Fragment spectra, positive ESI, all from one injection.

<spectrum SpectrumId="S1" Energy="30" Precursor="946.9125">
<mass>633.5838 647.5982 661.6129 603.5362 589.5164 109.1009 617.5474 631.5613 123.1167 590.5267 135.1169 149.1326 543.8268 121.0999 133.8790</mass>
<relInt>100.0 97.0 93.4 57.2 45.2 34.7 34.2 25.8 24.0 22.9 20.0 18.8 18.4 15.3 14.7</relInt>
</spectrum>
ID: Low-mass fragments fit 149.1326 C11H17+, 135.1169 C10H15+, 123.1167 C9H15+, 109.1009 C8H13+. The spectrum may be mixed. Retention time: 1307 s.

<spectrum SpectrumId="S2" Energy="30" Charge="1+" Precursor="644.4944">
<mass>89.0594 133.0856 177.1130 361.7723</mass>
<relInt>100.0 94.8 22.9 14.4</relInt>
<annotation>"C4H9O2+" "C6H13O3+" "" ""</annotation>
</spectrum>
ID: Tentatively CCCCCCCCCCCCOCCOCCOCCOCCOCCOCCOCCOCCOCCOCCO or a related isomer (C32H66O11, [M+NH4]+). Class: Organooxygen compounds. Confidence 0.59. Retention time: 1307 s.
Candidates for C32H66O11 [M+NH4]+, with the chance of each: CCCCCCCCCCCCOCCOCCOCCOCCOCCOCCOCCOCCOCCOCCO (59%); CCCCCCCCCCCCC(O)COCCOCCOCCOCCOCCOCCOCCOCCOCCO (4%); not listed (37%)

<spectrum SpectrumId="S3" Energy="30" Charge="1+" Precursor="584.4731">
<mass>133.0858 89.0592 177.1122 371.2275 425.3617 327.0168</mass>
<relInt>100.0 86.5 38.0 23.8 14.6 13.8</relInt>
<annotation>"C6H13O3+" "C4H9O2+" "C8H17O4+" "C16H35O9+" "" ""</annotation>
</spectrum>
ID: Tentatively CCCCCCCCCCCCCCOCCOCCOCCOCCOCCOCCOCCOCCO or a related isomer (C30H62O9, [M+NH4]+). Confidence 0.60. Retention time: 1307 s.
Candidates for C30H62O9 [M+NH4]+, with the chance of each: CCCCCCCCCCCCCCOCCOCCOCCOCCOCCOCCOCCOCCO (60%); not listed (40%)

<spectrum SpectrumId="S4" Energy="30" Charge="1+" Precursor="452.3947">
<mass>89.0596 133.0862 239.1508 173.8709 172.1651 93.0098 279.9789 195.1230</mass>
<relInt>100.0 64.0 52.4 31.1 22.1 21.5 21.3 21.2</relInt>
<annotation>"" "" "" "" "" "" "" "C8H19O5+"</annotation>
</spectrum>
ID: Tentatively CCCCCCCCCCCCCCOCCOCCOCCOCCOCCO or a related isomer (C24H50O6, [M+NH4]+). Confidence 0.52. Retention time: 1307 s.
Candidates for C24H50O6 [M+NH4]+, with the chance of each: CCCCCCCCCCCCCCOCCOCCOCCOCCOCCO (52%); not listed (48%)

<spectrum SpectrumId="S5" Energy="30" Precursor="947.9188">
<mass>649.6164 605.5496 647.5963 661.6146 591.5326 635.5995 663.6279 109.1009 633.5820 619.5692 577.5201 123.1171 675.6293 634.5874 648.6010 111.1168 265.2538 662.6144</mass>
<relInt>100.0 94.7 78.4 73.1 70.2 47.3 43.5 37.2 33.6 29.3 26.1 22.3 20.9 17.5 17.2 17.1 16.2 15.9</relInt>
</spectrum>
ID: Low-mass fragments fit 111.1168 C8H15+, 109.1009 C8H13+. The spectrum may be mixed. Retention time: 1307 s.

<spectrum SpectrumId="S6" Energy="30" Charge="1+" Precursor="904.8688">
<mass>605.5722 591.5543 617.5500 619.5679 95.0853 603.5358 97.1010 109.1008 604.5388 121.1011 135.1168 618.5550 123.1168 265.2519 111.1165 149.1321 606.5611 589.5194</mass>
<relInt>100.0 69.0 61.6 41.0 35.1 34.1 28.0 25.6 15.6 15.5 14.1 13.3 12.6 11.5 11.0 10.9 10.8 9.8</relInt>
<annotation>"" "" "" "" "C7H11+" "" "C7H13+" "C8H13+" "" "C9H13+" "C10H15+" "" "C9H15+" "C18H33O+" "C8H15+" "C11H17+" "" ""</annotation>
</spectrum>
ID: Best ion formula, uncertain: C58H114NO5+. A better scan would help confirm this. Confidence 0.81. Retention time: 1308 s.

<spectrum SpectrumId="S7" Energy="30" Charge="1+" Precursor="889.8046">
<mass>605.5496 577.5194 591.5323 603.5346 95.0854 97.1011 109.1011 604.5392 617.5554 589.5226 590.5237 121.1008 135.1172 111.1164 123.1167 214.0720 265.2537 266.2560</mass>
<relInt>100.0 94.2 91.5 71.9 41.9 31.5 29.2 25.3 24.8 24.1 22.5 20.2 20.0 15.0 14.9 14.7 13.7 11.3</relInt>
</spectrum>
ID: Best ion formula, uncertain: C56H106NO6+. Retention time: 1308 s.

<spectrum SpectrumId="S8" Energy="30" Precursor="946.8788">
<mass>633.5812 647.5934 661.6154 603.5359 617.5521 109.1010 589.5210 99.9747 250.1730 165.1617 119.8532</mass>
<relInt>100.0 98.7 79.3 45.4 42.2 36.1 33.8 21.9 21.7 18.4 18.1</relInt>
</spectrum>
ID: C60H116NO6+; most likely C60H112O6 as [M+NH4]+. No structure assigned. The spectrum may be mixed. Retention time: 1308 s.

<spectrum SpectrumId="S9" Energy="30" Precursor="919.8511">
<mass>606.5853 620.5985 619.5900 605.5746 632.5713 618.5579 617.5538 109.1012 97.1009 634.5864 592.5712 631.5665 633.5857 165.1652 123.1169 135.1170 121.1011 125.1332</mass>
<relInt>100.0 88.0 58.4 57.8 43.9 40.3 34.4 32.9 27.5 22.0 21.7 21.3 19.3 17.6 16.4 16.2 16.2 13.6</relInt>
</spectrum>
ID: The ion is C58H112NO6+. The selected precursor is its M+1 isotope peak. Confidence 0.96. The spectrum may be mixed. Retention time: 1308 s.

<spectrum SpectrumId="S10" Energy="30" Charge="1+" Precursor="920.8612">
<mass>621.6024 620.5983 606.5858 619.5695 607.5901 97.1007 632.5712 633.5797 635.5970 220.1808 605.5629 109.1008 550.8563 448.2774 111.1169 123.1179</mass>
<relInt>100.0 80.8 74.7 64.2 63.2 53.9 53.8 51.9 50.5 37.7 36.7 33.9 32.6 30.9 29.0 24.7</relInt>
<annotation>"" "" "" "" "" "C7H13+" "C41H76O4+•" "C41H77O4+" "C41H79O4+" "C15H24O+•" "" "C8H13+" "" "" "C8H15+" ""</annotation>
</spectrum>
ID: The ion is C58H114NO6+. A better scan would help confirm this. Confidence 0.94. The spectrum may be mixed. Retention time: 1308 s.

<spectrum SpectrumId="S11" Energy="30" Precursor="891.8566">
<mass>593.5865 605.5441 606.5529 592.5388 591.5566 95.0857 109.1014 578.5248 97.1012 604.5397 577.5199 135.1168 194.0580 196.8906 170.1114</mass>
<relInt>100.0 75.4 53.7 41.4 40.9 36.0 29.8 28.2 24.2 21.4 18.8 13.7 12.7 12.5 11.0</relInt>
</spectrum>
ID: Best ion formula, uncertain: C57H112NO5+. The selected precursor is its M+1 isotope peak. Confidence 0.90. The spectrum may be mixed. Retention time: 1308 s.

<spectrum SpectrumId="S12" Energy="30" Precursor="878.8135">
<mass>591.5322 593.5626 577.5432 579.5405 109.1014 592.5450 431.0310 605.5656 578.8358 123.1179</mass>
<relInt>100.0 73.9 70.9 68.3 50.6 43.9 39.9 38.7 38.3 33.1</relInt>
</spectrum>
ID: Best ion formula, uncertain: C55H108NO6+. A better scan would help confirm this. The spectrum may be mixed. Retention time: 1308 s.

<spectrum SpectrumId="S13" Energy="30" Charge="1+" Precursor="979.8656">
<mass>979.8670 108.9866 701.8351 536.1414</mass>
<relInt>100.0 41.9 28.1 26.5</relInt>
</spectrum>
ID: The ion is C62H116NaO6+. This ion alone may not settle the call. Retention time: 1309 s.

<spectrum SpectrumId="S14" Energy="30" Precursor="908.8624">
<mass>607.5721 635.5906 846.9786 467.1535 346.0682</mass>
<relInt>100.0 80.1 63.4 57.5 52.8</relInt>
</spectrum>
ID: The ion is C57H114NO6+. A better scan would help confirm this. Retention time: 1309 s.

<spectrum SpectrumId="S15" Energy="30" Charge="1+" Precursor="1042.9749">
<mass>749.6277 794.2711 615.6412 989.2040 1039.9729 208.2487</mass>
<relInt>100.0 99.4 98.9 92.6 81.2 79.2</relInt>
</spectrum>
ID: Best ion formula, uncertain: C67H128NO6+. A better scan would help confirm this. Some main peaks are unassigned, so the spectrum may be mixed. Retention time: 1309 s.

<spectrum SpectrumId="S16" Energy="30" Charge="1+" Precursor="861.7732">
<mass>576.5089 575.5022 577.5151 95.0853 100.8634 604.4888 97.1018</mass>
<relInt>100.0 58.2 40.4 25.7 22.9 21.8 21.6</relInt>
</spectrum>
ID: Best ion formula, uncertain: C54H102NO6+. Retention time: 1309 s.

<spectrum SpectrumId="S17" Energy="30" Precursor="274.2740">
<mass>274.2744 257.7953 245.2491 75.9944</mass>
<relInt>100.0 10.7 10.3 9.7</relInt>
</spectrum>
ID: Best ion formula, uncertain: C16H36NO2+. This ion alone may not settle the call. Retention time: 1309 s.

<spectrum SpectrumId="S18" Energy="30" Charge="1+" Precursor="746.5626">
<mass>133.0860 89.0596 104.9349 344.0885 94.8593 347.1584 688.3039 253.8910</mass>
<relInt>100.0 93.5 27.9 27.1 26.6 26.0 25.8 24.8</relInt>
<annotation>"C6H13O3+" "C4H9O2+" "" "" "" "" "" ""</annotation>
</spectrum>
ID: Best ion formula, uncertain: C37H80NO13+. A better scan would help confirm this. Confidence 0.85. Retention time: 1309 s.
Candidates for C37H76O13 [M+NH4]+, with the chance of each: CCCCCCCCCCCCCOCCOCCOCCOCCOCCOCCOCCOCCOCCOCCOCCOCCO (25%); not listed (75%)

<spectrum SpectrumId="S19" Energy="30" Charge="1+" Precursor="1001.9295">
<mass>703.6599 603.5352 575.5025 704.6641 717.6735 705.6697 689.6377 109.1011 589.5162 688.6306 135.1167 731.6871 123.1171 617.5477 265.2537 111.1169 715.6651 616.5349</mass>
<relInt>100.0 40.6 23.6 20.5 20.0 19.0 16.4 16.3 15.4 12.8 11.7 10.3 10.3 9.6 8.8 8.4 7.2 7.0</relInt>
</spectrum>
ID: Best ion formula, uncertain: C64H122NO6+. Retention time: 1309 s.

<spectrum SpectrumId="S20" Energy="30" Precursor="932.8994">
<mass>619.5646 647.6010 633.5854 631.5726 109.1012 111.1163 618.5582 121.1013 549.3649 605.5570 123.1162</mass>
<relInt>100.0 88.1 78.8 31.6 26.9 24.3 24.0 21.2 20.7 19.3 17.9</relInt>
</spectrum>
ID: Low-mass fragments fit 123.1162 C9H15+, 121.1013 C9H13+, 111.1163 C8H15+, 109.1012 C8H13+. The spectrum may be mixed. Retention time: 1309 s.

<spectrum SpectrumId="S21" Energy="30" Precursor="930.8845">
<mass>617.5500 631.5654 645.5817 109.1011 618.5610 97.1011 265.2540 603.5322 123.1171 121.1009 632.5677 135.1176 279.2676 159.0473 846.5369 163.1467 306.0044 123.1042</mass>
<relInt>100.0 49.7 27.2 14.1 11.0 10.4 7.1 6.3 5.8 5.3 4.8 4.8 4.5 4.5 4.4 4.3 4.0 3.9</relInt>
<annotation>"C40H73O4+" "C41H75O4+" "C42H77O4+" "C8H13+" "" "C7H13+" "" "C39H71O4+" "C9H15+" "C9H13+" "" "" "C19H35O+" "" "" "" "" ""</annotation>
</spectrum>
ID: Best ion formula, uncertain: C60H116NO5+. Confidence 0.58. The spectrum may be mixed. Retention time: 1310 s.

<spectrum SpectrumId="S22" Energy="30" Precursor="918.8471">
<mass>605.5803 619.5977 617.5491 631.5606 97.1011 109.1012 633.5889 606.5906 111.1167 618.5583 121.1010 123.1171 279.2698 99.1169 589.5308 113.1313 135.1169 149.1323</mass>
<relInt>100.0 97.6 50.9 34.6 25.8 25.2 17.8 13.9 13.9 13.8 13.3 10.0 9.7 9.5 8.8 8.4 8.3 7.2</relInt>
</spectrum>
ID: Best ion formula, uncertain: C58H112NO6+. The spectrum may be mixed. Retention time: 1310 s.

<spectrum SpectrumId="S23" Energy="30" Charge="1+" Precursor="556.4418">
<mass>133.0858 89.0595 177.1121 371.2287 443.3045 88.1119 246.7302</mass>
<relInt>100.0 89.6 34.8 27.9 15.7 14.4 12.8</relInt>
<annotation>"C6H13O3+" "C4H9O2+" "C8H17O4+" "" "" "" ""</annotation>
</spectrum>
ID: [M+NH4]+ of C28H58O9; probably Octaethylene glycol monododecyl ether, CCCCCCCCCCCCOCCOCCOCCOCCOCCOCCOCCOCCO or a near isomer. Class: Organooxygen compounds. Confidence 0.74. Retention time: 1310 s.
Candidates for C28H58O9 [M+NH4]+, with the chance of each: Octaethylene glycol monododecyl ether, CCCCCCCCCCCCOCCOCCOCCOCCOCCOCCOCCOCCO (74%); not listed (26%)

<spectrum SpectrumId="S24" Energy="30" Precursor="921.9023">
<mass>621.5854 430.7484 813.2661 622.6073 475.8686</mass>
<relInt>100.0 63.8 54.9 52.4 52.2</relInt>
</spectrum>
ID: Best ion formula, uncertain: C59H118NO5+. The selected precursor is its M+1 isotope peak. Retention time: 1310 s.

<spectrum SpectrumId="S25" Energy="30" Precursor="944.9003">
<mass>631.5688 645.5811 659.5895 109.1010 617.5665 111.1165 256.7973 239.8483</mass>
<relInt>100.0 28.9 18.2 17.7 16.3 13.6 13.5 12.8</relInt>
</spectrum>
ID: Best ion formula, uncertain: C61H118NO5+. Retention time: 1310 s.

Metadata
Species: Caenorhabditis elegans
MS platform: Thermo Orbitrap ID-X Tribrid
Study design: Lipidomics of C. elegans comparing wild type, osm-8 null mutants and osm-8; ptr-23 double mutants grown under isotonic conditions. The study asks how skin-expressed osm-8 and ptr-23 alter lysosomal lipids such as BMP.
Time: day 1 adult
Material: whole worms (day 1 adults)
Method: positive mode lipidomics, C18
Genotype: wild type
Medium: NGM plates with OP50, 51 mM NaCl
Study: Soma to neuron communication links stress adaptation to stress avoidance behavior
